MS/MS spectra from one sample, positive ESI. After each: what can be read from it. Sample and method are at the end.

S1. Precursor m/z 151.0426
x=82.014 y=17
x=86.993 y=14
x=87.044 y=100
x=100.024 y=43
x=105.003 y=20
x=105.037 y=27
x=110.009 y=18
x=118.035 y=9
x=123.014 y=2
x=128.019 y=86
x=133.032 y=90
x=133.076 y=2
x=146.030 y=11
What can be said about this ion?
Likely formula C5H10O3S ([M+H]+, ion C5H11O3S+). (p = 0.78). tR 0.4 min.
Assigned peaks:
  m/z 87.044 C4H7O2+ (CH4OS lost)
  m/z 105.037 C4H9OS+ (CH2O2 lost)
  m/z 133.032 C5H9O2S+ (H2O lost)

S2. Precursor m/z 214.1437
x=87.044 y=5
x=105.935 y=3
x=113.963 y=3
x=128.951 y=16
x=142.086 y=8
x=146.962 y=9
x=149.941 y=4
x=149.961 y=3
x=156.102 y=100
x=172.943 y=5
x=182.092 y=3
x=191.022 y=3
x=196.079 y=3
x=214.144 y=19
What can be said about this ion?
Likely formula C11H19NO3 ([M+H]+, ion C11H20NO3+). (p = 0.79). tR 0.5 min.
Assigned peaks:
  m/z 87.044 C4H7O2+
  m/z 142.086 C7H12NO2+ (C4H8O lost)
  m/z 156.102 C8H14NO2+ (C3H6O lost)
  m/z 214.144 C11H20NO3+ precursor

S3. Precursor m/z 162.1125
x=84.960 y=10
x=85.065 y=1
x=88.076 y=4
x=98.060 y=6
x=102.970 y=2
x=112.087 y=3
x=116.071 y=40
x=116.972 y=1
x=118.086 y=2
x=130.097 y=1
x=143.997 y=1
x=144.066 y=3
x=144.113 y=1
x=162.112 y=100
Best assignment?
[M]+ of C7H16NO3; a weak lead is Carnitine, C[N+](C)(C)CC(O)CC(=O)O or something close to it. (p = 0.54). tR 0.5 min.
Assigned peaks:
  m/z 88.076 C4H10NO+ (C3H6O2 lost)
  m/z 98.060 C5H8NO+ (C2H8O2 lost)
  m/z 116.071 C5H10NO2+ (C2H6O lost)
  m/z 118.086 C5H12NO2+ (C2H4O lost)
  m/z 162.112 C7H16NO3+ precursor
Chance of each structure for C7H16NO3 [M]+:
  Carnitine, C[N+](C)(C)CC(O)CC(=O)O: 49%
  not listed: 51%

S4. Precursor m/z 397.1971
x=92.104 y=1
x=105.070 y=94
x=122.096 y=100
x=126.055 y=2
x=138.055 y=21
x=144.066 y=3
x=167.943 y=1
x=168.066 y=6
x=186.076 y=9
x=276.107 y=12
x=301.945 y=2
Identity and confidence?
Tentative composition C19H29N2O7+. (p = 0.65). tR 0.5 min.
Assigned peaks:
  m/z 105.070 C8H9+
  m/z 122.096 C8H12N+
  m/z 138.055 C7H8NO2+
  m/z 168.066 C8H10NO3+
  m/z 186.076 C8H12NO4+
  m/z 276.107 C11H18NO7+
Chance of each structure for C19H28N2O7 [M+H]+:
  CC(=O)NC1C(O)OC(CO)C(O)C1OC(C)C(=O)NC(C)c1ccccc1 (in silico): 12%
  not listed: 88%

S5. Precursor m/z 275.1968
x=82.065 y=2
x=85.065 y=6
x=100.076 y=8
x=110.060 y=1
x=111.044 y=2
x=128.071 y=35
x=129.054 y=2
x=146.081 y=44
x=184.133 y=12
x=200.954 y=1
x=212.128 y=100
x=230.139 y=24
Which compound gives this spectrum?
Likely formula C13H23NO4 ([M+NH4]+, ion C13H27N2O4+). (p = 0.75). tR 2.4 min.
Assigned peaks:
  m/z 85.065 C5H9O+
  m/z 100.076 C5H10NO+
  m/z 128.071 C6H10NO2+
  m/z 146.081 C6H12NO3+
  m/z 184.133 C10H18NO2+ (C3H9NO2 lost)
  m/z 212.128 C11H18NO3+ (C2H9NO lost)
  m/z 230.139 C11H20NO4+ (C2H7N lost)

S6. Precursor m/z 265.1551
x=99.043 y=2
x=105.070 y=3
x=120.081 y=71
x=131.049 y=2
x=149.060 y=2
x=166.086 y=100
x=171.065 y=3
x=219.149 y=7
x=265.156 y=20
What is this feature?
[M+H]+ of C14H20N2O3; a weak lead is 2-(5-aminopentanoylamino)-3-phenylpropanoic acid, NCCCCC(=O)NC(Cc1ccccc1)C(=O)O or something close to it. Likely class: Carboxylic acids and derivatives. (p = 0.51). tR 2.6 min.
Assigned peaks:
  m/z 120.081 C8H10N+
  m/z 166.086 C9H12NO2+ (C5H9NO lost)
  m/z 219.149 C13H19N2O+ (CH2O2 lost)
  m/z 265.156 C14H21N2O3+ precursor
Chance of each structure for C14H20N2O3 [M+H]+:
  2-(5-aminopentanoylamino)-3-phenylpropanoic acid, NCCCCC(=O)NC(Cc1ccccc1)C(=O)O: 24%
  2-(4-aminopentanoylamino)-3-phenylpropanoic acid, CC(N)CCC(=O)NC(Cc1ccccc1)C(=O)O: 11%
  2-[(4-amino-2-methylbutanoyl)amino]-3-phenylpropanoic acid, CC(CCN)C(=O)NC(Cc1ccccc1)C(=O)O: 4%
  not listed: 61%

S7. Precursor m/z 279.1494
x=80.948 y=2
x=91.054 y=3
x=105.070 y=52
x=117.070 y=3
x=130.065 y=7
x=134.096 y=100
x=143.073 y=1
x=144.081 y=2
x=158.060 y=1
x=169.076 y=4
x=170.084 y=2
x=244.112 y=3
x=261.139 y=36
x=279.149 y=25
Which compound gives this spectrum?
[M+H]+ of C18H18N2O, probably 1-(1H-indol-3-yl)-2-(2-phenylethylamino)ethanone, O=C(CNCCc1ccccc1)c1c[nH]c2ccccc12. Likely class: Indoles and derivatives. (p = 0.75). tR 3.2 min.
Assigned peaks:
  m/z 105.070 C8H9+ (*CCc1ccccc1)
  m/z 130.065 C9H8N+ indolylmethyl (quinolinium)
  m/z 134.096 C9H12N+ (*CNCCc1ccccc1)
  m/z 261.139 C18H17N2+ (H2O lost)
  m/z 279.149 C18H19N2O+ precursor
Chance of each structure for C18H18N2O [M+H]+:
  1-(1H-indol-3-yl)-2-(2-phenylethylamino)ethanone, O=C(CNCCc1ccccc1)c1c[nH]c2ccccc12: 75%
  not listed: 25%

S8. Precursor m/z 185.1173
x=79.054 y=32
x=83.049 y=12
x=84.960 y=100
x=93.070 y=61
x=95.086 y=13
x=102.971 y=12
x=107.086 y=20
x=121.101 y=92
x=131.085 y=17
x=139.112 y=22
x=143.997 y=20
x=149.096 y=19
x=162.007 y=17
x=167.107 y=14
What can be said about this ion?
Likely formula C10H16O3 ([M+H]+, ion C10H17O3+). (p = 0.75). tR 3.3 min.
Assigned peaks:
  m/z 79.054 C6H7+
  m/z 83.049 C5H7O+
  m/z 93.070 C7H9+ (C3H8O3 lost)
  m/z 95.086 C7H11+ (C3H6O3 lost)
  m/z 107.086 C8H11+ (C2H6O3 lost)
  m/z 121.101 C9H13+ (CH2O2 + H2O lost)
  m/z 131.085 C10H11+ (3 H2O lost)
  m/z 139.112 C9H15O+ (CH2O2 lost)
  m/z 149.096 C10H13O+ (2 H2O lost)
  m/z 167.107 C10H15O2+ (H2O lost)

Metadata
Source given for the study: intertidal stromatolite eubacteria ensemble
Mass spectrometer: Q Exactive
Preparation in this study: Dried or wet substrate cores extracted with 100% methanol; reverse-phase C18 LC-MS/MS on Q Exactive, positive ESI.
Time: day 2
Core depth: bottom
Extract: methanol (100%)
Material: stromatolite substrate core
Method: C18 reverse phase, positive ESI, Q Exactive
Setting: Middle of pool
Project: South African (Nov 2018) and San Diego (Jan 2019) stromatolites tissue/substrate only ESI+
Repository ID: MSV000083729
